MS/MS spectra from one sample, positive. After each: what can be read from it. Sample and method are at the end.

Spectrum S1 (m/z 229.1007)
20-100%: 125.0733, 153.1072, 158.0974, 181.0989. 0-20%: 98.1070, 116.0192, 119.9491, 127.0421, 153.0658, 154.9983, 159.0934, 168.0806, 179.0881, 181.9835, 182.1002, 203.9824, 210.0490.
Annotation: Ion formula C10H17N2O2S+; adduct and structure open. This scan alone may not settle the call. It comes off at 119 s.

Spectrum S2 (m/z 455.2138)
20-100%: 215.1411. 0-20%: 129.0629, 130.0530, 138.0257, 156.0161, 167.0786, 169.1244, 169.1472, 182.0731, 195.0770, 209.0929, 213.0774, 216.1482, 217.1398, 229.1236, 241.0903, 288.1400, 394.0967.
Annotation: Ion C20H31N4O8+, likely [M+H]+ of C20H30N4O8; structure open. Likely class: Polypeptides. This scan alone may not settle the call. Confidence 0.90. It comes off at 134 s.
Peak assignments: 241.0903 C8H17O8+ | 216.1482 C13H18N3+ | 213.0774 C11H9N4O+ | 209.0929 C10H13N2O3+ | 195.0770 C9H11N2O3+
Chance of each structure for C20H30N4O8 [M+H]+: CC(C)C(NC(=O)C1CCCN1C(=O)C(CCC(=O)O)NC(=O)C1CCC(=O)N1)C(=O)O (in silico), p=0.20 | something else, p=0.80

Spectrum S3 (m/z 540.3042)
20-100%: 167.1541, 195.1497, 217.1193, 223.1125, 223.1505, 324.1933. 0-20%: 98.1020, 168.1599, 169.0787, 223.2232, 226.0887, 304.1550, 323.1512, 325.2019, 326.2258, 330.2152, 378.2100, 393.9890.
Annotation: Small ions: 167.1541 C10H19N2+. It comes off at 149 s.

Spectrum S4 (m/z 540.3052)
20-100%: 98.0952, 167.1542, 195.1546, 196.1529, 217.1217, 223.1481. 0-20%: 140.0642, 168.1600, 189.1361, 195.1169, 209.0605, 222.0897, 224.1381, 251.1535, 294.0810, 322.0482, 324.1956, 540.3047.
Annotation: Small ions: 167.1542 C10H19N2+, 98.0952 C6H12N+. It comes off at 151 s.

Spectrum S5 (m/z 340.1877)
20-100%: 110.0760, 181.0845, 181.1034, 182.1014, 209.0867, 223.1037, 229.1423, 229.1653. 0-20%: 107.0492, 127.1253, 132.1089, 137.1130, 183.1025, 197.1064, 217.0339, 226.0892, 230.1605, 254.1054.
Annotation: Ion formula C16H26N3O5+; adduct and structure open. This scan alone may not settle the call. Some main peaks are unassigned, so the spectrum may be mixed. It comes off at 167 s.

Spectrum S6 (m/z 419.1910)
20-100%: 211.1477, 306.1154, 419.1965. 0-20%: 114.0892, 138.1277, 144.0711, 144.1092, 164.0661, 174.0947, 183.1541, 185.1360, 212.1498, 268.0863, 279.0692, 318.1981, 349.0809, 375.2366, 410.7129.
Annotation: Ranked ion formulas (unconfirmed): C21H28FN4O2S+, score 0.73. Top candidate: [M+H]+ of C21H27FN4O2S. Under C21H28FN4O2S+: assigned ions: 279.0692 C12H12FN4OS+, 268.0863 C15H11FN3O+, 185.1360 C11H21S+, 183.1541 C12H20F+, 174.0947 C8H16NOS+, 138.1277 C9H16N+. It comes off at 168 s.

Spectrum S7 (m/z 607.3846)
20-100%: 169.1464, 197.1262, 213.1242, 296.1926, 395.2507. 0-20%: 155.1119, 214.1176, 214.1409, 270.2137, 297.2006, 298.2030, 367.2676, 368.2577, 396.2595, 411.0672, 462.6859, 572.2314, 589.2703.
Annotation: Ion C30H51N6O7+, likely [M+H]+ of C30H50N6O7; structure open. This scan alone may not settle the call. Confidence 0.75. It comes off at 181 s.
Peak assignments: 396.2595 C19H34N5O4+ | 368.2577 C24H34NO2+ | 296.1926 C10H26N5O5+ | 214.1176 C9H16N3O3+ | 213.1242 C10H17N2O3+
Chance of each structure for C30H50N6O7 [M+H]+: CC(C)C(NC(=O)C1CCCN1)C(=O)NC(C(=O)NC(C(=O)N1CCCC1C(=O)N1CCCC1C(=O)O)C(C)C)C(C)C, p=0.27 | something else, p=0.73

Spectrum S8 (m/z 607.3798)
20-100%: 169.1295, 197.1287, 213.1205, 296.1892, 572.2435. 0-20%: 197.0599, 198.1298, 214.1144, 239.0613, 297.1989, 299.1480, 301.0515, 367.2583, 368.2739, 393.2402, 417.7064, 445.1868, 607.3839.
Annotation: Tentative composition C30H51N6O7+. Confidence 0.58. It comes off at 182 s.
Peak assignments: 607.3839 precursor | 393.2402 C21H33N2O5+ | 368.2739 C16H38N3O6+ | 213.1205 C5H17N4O5+ | 197.1287 C10H17N2O2+ | 197.0599 C13H9O2+
Chance of each structure for C30H50N6O7 [M+H]+: CC(C)C(NC(=O)C1CCCN1)C(=O)NC(C(=O)NC(C(=O)N1CCCC1C(=O)N1CCCC1C(=O)O)C(C)C)C(C)C, p=0.29 | something else, p=0.71

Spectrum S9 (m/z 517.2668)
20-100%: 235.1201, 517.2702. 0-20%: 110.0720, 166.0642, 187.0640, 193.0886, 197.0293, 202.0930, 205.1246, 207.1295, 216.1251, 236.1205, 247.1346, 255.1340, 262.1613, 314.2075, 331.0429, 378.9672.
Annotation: Not annotated. It comes off at 199 s.

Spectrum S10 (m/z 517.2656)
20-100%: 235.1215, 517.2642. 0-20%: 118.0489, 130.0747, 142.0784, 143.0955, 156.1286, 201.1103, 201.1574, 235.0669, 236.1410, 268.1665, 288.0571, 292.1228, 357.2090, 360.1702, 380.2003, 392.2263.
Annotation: Small ions: 118.0489 C4H8NO3+. It comes off at 201 s.

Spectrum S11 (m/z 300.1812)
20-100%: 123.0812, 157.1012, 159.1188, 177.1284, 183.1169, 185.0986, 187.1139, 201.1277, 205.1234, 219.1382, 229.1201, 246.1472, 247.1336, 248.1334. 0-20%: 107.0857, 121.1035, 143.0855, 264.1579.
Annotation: Tentative composition C15H26NO5+. Confidence 0.86. It comes off at 209 s.
Peak assignments: 264.1579 C15H22NO3+ (2 H2O lost) | 247.1336 C15H19O3+ (2 H2O + NH3 lost) | 246.1472 C15H20NO2+ (3 H2O lost) | 229.1201 C15H17O2+ (H9NO3 lost) | 219.1382 C14H19O2+ (CH7NO3 lost) | 205.1234 C13H17O2+ (C2H9NO3 lost) | 201.1277 C14H17O+ (CH9NO4 lost) | 183.1169 C14H15+ | 177.1284 C12H17O+ | 157.1012 C12H13+ | 143.0855 C11H11+ | 123.0812 C8H11O+ | 107.0857 C8H11+

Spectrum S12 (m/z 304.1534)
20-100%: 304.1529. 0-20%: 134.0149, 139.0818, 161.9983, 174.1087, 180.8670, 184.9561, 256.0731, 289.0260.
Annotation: Tentative composition C15H23NNaO4+. Another ion of the same compound would help confirm this. It comes off at 219 s.

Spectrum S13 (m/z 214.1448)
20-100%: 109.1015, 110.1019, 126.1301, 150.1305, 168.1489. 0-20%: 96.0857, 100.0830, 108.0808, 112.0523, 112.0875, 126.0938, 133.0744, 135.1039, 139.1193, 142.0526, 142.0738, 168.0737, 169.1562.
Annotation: Ion formula C11H20NO3+; adduct and structure open. This scan alone may not settle the call. Some main peaks are unassigned, so the spectrum may be mixed. It comes off at 235 s.

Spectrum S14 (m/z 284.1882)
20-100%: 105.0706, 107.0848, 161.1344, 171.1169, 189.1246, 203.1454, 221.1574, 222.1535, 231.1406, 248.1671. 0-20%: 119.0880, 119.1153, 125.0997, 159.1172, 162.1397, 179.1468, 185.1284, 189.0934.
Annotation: Neutral losses: 2 H2O to 248.1671. Small ions: 105.0706 C8H9+. It comes off at 238 s.

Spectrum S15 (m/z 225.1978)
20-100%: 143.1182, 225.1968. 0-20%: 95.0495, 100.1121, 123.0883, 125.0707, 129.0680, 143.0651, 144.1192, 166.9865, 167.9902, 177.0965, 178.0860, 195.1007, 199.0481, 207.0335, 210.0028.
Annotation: Best structure, with high confidence: Dicyclohexylurea, O=C(NC1CCCCC1)NC1CCCCC1 (C13H24N2O, [M+H]+). This scan alone may not settle the call. Confidence 0.91. It comes off at 285 s.
Peak assignments: 225.1968 precursor | 143.1182 C7H15N2O+ (*NC(=O)NC1CCCCC1) | 125.0707 C6H9N2O+ | 100.1121 C6H14N+ (*NC1CCCCC1) | 95.0495 C6H7O+
Chance of each structure for C13H24N2O [M+H]+: Dicyclohexylurea, O=C(NC1CCCCC1)NC1CCCCC1, p=0.91 | something else, p=0.09

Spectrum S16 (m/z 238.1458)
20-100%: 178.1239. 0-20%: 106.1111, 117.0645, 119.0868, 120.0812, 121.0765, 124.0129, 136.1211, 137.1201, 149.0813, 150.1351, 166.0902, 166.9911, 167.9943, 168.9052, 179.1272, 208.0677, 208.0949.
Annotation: Neutral losses: C2H4O2 to 178.1239. Small ions: 120.0812 C8H10N+. It comes off at 286 s.

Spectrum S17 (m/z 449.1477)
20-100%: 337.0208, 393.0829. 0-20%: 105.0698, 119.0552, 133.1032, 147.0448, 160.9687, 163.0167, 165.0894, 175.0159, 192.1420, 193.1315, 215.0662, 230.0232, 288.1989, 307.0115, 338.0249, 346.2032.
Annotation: Neutral losses: C4H8 to 393.0829. Small ions: 105.0698 C8H9+. It comes off at 288 s.

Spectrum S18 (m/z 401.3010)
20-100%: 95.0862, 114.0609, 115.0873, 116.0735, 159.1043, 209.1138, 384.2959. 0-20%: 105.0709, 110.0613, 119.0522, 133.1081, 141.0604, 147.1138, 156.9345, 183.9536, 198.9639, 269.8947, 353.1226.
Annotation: Tentative composition C21H41N2O5+. This scan alone may not settle the call. Some main peaks are unassigned, so the spectrum may be mixed. It comes off at 297 s.

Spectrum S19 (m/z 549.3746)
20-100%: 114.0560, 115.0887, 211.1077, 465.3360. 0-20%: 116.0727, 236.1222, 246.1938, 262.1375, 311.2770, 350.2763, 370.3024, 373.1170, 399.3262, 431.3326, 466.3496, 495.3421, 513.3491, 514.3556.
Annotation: Neutral losses: 3 H2O to 495.3421. Small ions: 114.0560 C5H8NO2+. It comes off at 310 s.

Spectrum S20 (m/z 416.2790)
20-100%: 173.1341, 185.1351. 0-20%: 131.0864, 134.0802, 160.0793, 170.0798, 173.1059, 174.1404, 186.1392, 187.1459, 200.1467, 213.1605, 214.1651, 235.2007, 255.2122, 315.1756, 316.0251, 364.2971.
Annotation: Tentative composition C25H38NO4+. It comes off at 313 s.

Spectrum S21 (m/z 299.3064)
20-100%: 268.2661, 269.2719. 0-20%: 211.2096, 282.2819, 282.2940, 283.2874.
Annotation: Ion formula C18H39N2O+; adduct and structure open. This scan alone may not settle the call. It comes off at 328 s.

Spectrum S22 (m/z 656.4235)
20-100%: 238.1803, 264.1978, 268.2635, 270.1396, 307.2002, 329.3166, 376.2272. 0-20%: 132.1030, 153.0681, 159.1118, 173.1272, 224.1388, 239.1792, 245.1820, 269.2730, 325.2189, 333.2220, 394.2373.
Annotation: Ion C32H58N5O9+, likely [M+H]+ of C32H57N5O9; structure open. This scan alone may not settle the call. Confidence 0.74. It comes off at 330 s.
Peak assignments: 333.2220 C24H29O+ | 329.3166 C19H41N2O2+ | 325.2189 C15H33O7+ | 307.2002 C17H27N2O3+ | 270.1396 C7H20N5O6+ | 268.2635 C17H34NO+ | 239.1792 C18H23+ | 238.1803 C14H24NO2+ | 224.1388 C11H18N3O2+ | 173.1272 C8H17N2O2+ | 159.1118 C7H15N2O2+
Chance of each structure for C32H57N5O9 [M+H]+: Stephensiolide G, CCCCCCCCCCCC(=O)NC1C(=O)NC(CO)C(=O)NC(CO)C(=O)NC(C(C)C)C(=O)NC(C(C)C)C(=O)OC1C, p=0.27 | something else, p=0.73

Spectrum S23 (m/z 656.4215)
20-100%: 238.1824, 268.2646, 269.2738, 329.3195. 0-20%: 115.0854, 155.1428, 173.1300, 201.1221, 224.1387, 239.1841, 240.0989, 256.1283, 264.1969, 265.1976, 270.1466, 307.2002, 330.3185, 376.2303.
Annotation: Ion C32H58N5O9+, likely [M+H]+ of C32H57N5O9; structure open. This scan alone may not settle the call. Confidence 0.75. It comes off at 331 s.
Peak assignments: 329.3195 C24H41+ | 307.2002 C17H27N2O3+ | 268.2646 C17H34NO+ | 264.1969 C16H26NO2+ | 256.1283 C11H18N3O4+ | 224.1387 C11H18N3O2+ | 201.1221 C9H17N2O3+ | 155.1428 C10H19O+ | 115.0854 C5H11N2O+
Chance of each structure for C32H57N5O9 [M+H]+: Stephensiolide G, CCCCCCCCCCCC(=O)NC1C(=O)NC(CO)C(=O)NC(CO)C(=O)NC(C(C)C)C(=O)NC(C(C)C)C(=O)OC1C, p=0.27 | something else, p=0.73

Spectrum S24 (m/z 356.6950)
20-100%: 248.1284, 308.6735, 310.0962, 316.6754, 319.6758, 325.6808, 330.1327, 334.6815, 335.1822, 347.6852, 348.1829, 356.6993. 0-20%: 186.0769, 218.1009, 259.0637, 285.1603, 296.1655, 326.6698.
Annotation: Unknown. It comes off at 332 s.

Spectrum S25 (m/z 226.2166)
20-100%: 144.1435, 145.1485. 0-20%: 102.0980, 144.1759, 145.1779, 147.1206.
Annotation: Tentative composition C14H28NO+. This scan alone may not settle the call. Some main peaks are unassigned, so the spectrum may be mixed. It comes off at 347 s.

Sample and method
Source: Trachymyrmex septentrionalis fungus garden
Instrument: maXis
Preparation in this study: Fungus garden extracted with DCM:MeOH 2:1; UPLC on Kinetex 1.7 um C18 column (50x2.1 mm) with maXis Q-TOF (Bruker) ESI MS/MS.
Method: C18 UHPLC, maXis Q-TOF ESI
Extract: DCM:MeOH 2:1
Material: fungus garden
Dataset: 20180213 NSF FGA metadata MassIVE
Keywords: Fungus-growing Ants, Trachymyrmex septentrionalis
Accession: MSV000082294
